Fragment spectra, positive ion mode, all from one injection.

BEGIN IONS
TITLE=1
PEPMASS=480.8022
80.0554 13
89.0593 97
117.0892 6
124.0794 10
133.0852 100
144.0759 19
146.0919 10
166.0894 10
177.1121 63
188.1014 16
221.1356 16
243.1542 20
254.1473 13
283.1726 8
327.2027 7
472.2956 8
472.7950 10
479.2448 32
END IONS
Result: Low-mass fragments fit 146.0919 C5H12N3O2+, 144.0759 C5H10N3O2+, 89.0593 C4H9O2+. Elutes at 3.4 min.

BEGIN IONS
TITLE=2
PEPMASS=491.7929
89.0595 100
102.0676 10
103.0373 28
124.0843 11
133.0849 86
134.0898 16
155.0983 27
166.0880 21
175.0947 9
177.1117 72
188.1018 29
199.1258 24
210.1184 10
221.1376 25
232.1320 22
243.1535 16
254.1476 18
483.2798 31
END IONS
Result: Low-mass fragments fit 89.0595 C4H9O2+. Elutes at 3.4 min.

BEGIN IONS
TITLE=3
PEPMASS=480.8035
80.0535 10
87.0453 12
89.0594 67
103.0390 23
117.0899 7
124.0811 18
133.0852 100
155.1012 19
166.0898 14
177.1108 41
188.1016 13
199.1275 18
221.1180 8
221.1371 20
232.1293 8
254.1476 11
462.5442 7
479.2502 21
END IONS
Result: Low-mass fragments fit 103.0390 C4H7O3+, 89.0594 C4H9O2+. Elutes at 3.4 min.

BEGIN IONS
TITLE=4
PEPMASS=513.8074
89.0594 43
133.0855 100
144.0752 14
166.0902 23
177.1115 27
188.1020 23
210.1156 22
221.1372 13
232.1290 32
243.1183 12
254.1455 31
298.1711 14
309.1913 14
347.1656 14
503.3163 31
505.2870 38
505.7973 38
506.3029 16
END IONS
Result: Low-mass fragments fit 89.0594 C4H9O2+. Elutes at 3.4 min.

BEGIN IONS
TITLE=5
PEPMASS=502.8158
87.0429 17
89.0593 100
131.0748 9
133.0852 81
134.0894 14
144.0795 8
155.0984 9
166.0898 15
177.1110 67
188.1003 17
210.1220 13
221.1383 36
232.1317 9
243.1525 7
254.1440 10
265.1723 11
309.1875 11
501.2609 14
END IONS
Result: Low-mass fragments fit 89.0593 C4H9O2+, 87.0429 C4H7O2+. Elutes at 3.4 min.

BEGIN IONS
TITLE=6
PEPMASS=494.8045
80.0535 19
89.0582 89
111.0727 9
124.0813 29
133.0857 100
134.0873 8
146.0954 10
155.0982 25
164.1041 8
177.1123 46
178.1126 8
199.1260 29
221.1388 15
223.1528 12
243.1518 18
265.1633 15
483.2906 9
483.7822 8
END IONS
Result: Low-mass fragments fit 146.0954 C10H12N+. Elutes at 3.4 min.

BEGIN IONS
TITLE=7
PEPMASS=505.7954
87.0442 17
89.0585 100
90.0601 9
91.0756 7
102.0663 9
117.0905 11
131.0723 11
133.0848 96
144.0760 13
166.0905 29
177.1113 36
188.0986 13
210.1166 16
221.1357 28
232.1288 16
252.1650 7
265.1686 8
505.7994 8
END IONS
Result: Low-mass fragments fit 144.0760 C5H10N3O2+, 91.0756 C4H11O2+, 87.0442 C4H7O2+. Elutes at 3.4 min.

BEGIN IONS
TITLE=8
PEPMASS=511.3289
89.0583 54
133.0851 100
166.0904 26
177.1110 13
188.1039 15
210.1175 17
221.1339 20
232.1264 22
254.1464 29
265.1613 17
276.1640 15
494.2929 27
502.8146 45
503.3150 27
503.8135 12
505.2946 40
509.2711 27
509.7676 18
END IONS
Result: Best ion formula, uncertain: C28H47O8+. A better scan would help confirm this. Some main peaks are unassigned, so the spectrum may be mixed. Elutes at 3.4 min.

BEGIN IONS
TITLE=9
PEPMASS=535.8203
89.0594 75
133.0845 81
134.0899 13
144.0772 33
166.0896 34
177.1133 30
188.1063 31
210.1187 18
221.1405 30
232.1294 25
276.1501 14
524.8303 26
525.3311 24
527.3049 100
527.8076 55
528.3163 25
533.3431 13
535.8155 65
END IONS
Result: Low-mass fragments fit 89.0594 C4H9O2+. Elutes at 3.5 min.

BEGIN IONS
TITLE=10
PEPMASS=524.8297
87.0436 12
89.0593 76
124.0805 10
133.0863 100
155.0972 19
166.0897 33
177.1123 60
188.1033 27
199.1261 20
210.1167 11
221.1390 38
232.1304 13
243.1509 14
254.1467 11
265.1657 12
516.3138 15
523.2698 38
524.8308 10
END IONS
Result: Low-mass fragments fit 133.0863 C6H13O3+, 89.0593 C4H9O2+, 87.0436 C4H7O2+. Elutes at 3.5 min.

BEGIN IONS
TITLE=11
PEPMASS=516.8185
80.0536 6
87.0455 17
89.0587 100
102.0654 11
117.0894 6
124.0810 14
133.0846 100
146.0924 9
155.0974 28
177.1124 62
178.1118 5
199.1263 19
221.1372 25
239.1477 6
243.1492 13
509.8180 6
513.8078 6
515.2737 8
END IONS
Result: Low-mass fragments fit 102.0654 C3H8N3O+, 89.0587 C4H9O2+. Elutes at 3.5 min.

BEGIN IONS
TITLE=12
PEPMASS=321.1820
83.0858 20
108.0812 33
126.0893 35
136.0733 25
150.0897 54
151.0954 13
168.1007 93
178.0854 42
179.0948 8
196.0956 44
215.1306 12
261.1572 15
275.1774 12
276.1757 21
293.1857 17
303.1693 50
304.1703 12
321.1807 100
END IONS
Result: C17H25N2O4+; most likely C17H24N2O4 as [M+H]+. No structure assigned. (p = 0.89). Elutes at 3.5 min.
Fragment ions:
- m/z 83.0858 C6H11+
- m/z 108.0812 C7H10N+
- m/z 168.1007 C9H14NO2+ loss of C8H11NO2
- m/z 178.0854 C10H12NO2+ loss of C7H13NO2
- m/z 196.0956 C10H14NO3+ loss of C7H11NO
- m/z 215.1306 C14H17NO+•
- m/z 293.1857 C16H25N2O3+ loss of CO
- m/z 303.1693 C17H23N2O3+ loss of H2O
- m/z 321.1807 C17H25N2O4+ (precursor)

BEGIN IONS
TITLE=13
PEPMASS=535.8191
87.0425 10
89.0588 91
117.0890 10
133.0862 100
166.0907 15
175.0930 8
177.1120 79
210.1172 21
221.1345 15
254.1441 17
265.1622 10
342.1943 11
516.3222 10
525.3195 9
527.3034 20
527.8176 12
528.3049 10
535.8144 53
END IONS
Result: Low-mass fragments fit 133.0862 C6H13O3+, 89.0588 C4H9O2+. Elutes at 3.5 min.

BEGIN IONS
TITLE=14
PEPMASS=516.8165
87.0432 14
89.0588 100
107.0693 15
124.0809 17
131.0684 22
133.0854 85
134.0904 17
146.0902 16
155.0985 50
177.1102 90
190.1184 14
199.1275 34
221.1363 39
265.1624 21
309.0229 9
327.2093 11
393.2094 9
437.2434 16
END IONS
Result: Low-mass fragments fit 107.0693 C4H11O3+, 89.0588 C4H9O2+, 87.0432 C4H7O2+. Elutes at 3.5 min.

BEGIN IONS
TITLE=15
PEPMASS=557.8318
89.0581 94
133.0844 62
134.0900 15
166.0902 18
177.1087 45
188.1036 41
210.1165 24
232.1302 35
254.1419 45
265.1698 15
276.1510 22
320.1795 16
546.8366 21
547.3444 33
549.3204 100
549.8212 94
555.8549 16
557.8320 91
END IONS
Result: Unknown. Elutes at 3.5 min.

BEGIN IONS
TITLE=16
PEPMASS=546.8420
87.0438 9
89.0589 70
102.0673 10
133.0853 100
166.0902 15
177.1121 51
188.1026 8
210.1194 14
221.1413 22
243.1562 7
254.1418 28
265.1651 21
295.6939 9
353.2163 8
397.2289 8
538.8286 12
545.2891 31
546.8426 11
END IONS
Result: Low-mass fragments fit 89.0589 C4H9O2+, 87.0438 C4H7O2+. Elutes at 3.5 min.

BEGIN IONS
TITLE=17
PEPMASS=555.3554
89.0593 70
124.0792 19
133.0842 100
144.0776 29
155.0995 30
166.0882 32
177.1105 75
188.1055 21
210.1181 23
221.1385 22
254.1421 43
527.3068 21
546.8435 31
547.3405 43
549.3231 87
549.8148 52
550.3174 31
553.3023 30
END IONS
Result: Best ion formula, uncertain: C30H51O9+. A better scan would help confirm this. Some main peaks are unassigned, so the spectrum may be mixed. Elutes at 3.5 min.

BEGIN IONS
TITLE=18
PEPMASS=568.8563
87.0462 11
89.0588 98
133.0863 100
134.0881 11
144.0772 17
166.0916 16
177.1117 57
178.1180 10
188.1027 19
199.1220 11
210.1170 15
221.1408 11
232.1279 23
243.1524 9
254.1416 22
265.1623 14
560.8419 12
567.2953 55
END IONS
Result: Low-mass fragments fit 133.0863 C6H13O3+, 89.0588 C4H9O2+. Elutes at 3.5 min.

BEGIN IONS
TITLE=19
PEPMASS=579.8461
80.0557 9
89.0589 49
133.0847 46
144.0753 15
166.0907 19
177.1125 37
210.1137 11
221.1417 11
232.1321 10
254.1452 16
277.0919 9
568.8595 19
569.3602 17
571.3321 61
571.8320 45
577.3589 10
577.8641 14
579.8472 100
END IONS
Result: Low-mass fragments fit 89.0589 C4H9O2+. Elutes at 3.5 min.

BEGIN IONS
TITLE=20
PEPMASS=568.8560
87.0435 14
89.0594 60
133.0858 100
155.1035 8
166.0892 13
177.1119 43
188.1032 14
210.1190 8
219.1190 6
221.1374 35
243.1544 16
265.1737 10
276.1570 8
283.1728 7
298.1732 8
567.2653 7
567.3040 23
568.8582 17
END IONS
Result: Low-mass fragments fit 89.0594 C4H9O2+, 87.0435 C4H7O2+. Elutes at 3.5 min.

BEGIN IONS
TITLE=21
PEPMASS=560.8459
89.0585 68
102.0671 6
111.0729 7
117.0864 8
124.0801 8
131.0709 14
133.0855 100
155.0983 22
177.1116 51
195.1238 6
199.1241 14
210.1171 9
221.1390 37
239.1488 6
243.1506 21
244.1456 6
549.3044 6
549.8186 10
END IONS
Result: Low-mass fragments fit 131.0709 C6H11O3+. Elutes at 3.5 min.

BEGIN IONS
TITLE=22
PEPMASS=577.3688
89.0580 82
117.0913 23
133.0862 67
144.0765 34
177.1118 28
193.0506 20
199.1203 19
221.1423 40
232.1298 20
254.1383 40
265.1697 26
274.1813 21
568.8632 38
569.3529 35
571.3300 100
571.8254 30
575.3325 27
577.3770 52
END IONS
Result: Low-mass fragments fit 133.0862 C6H13O3+, 117.0913 C6H13O2+. Elutes at 3.5 min.

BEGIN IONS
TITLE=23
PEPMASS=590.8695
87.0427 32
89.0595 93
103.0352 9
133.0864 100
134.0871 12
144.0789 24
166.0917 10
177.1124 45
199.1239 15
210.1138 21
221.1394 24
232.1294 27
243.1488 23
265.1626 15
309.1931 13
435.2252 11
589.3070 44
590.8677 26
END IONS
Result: Low-mass fragments fit 133.0864 C6H13O3+, 89.0595 C4H9O2+. Elutes at 3.5 min.

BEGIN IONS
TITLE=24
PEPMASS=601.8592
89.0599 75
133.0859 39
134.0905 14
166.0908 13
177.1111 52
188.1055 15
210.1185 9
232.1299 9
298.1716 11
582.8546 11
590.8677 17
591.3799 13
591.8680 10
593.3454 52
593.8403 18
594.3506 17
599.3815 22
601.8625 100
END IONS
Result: Low-mass fragments fit 133.0859 C6H13O3+, 89.0599 C4H9O2+. Elutes at 3.6 min.

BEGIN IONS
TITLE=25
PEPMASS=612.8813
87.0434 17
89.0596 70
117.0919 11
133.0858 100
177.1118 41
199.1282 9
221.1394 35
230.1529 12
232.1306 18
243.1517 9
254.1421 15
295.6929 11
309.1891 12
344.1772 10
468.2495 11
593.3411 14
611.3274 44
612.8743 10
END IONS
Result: Low-mass fragments fit 89.0596 C4H9O2+, 87.0434 C4H7O2+. Elutes at 3.6 min.

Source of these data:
Organism: Homo sapiens
MS platform: maXis impact HD
Preparation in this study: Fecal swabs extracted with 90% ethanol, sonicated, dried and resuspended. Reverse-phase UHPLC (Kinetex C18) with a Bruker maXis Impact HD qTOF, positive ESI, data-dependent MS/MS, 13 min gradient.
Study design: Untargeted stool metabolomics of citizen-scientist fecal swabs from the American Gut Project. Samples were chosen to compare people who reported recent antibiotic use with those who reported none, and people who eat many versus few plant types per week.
Extract: 90% ethanol-water
Material: stool (fecal swab)
Method: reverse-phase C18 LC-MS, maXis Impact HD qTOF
Project: American Gut Phase 1 - Metabolomics
Keywords: human, stool, fecal, metabolome
Accession: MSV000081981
